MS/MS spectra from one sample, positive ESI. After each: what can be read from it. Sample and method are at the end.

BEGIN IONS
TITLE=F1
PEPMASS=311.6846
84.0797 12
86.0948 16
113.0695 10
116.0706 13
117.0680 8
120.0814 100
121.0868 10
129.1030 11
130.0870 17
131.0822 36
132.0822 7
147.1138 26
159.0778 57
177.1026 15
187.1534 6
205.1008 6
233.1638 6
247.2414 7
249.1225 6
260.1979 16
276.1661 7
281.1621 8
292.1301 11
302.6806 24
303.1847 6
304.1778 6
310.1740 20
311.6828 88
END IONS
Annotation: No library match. No confident formula. RT 2.3 min.

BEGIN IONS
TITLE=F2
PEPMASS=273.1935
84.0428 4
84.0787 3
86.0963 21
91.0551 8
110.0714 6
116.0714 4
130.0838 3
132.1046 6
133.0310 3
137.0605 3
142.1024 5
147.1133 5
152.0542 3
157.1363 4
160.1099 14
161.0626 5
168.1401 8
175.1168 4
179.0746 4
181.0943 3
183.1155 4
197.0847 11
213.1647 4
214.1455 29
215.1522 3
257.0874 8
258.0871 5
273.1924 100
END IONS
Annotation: Likely formula C12H24N4O3 ([M+H]+, ion C12H25N4O3+). Class: Carboxylic acids and derivatives. A better scan would help confirm this. Estimated probability 0.93. RT 2.3 min.
Structure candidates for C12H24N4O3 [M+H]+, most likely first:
CCC(C)C(NC(=O)CCCCNC(=N)N)C(=O)O (in silico): 0.11
CC(C)CC(NC(=O)CCCCNC(=N)N)C(=O)O (in silico): 0.07
not listed: 0.82

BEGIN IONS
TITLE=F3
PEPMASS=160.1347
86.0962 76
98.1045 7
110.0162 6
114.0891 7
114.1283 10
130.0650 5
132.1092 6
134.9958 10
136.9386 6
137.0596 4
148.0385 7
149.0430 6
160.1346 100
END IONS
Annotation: Ion formula probably C8H18NO2+. Estimated probability 0.70. RT 2.3 min.

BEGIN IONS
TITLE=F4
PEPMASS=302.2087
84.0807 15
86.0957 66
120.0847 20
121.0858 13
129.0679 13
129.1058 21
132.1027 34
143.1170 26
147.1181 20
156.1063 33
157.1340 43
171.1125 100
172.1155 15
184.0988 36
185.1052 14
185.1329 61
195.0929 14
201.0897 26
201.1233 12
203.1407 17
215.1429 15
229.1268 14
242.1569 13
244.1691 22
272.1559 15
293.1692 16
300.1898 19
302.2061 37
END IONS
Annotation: Likely formula C14H27N3O4 ([M+H]+, ion C14H28N3O4+). A better scan would help confirm this. Estimated probability 0.91. RT 2.4 min.

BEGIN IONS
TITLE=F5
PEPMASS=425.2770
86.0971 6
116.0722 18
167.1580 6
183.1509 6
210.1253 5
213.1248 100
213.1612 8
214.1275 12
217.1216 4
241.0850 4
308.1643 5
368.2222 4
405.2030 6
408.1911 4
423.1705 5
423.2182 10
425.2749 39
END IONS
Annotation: Ion formula probably C21H37N4O5+. Estimated probability 0.57. RT 2.4 min.
Structure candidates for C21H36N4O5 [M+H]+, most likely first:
CC(C)CC(N)C(=O)NC(C(=O)N1CCCC1C(=O)N1CCCC1C(=O)O)C(C)C: 0.21
CC(C)CC(NC(=O)C(N)C(C)C)C(=O)N1CCCC1C(=O)N1CCCC1C(=O)O (in silico): 0.03
not listed: 0.76

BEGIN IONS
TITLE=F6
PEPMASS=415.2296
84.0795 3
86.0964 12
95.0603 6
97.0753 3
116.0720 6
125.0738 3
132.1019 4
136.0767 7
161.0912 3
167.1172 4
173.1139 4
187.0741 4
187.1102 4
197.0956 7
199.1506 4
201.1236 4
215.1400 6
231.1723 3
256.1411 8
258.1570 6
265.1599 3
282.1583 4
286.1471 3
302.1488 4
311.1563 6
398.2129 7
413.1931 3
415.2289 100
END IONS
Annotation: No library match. No confident formula. By mass alone: 116.0720 C5H10NO2+, 86.0964 C5H12N+. Commonly read as 86.0964 (leucine or isoleucine immonium), though other structures fit. RT 2.4 min.

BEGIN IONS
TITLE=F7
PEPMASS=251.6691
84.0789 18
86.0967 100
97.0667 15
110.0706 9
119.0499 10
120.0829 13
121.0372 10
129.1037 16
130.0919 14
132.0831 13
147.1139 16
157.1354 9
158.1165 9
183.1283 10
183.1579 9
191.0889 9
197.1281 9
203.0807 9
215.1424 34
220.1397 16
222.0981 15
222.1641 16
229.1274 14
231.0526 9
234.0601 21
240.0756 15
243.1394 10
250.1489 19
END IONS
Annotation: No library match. No confident formula. RT 2.4 min.

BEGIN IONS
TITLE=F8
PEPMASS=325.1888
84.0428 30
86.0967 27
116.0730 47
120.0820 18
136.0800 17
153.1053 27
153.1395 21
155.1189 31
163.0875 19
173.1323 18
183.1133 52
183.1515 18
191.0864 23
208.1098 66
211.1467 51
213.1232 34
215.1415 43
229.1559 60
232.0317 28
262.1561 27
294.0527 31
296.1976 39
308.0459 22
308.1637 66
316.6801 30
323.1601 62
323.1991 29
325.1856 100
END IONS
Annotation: Ion formula probably C15H25N4O4+. This ion alone may not settle the call. Estimated probability 0.83. RT 2.4 min.

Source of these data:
Organism: Mus musculus
Instrument: maXis
Preparation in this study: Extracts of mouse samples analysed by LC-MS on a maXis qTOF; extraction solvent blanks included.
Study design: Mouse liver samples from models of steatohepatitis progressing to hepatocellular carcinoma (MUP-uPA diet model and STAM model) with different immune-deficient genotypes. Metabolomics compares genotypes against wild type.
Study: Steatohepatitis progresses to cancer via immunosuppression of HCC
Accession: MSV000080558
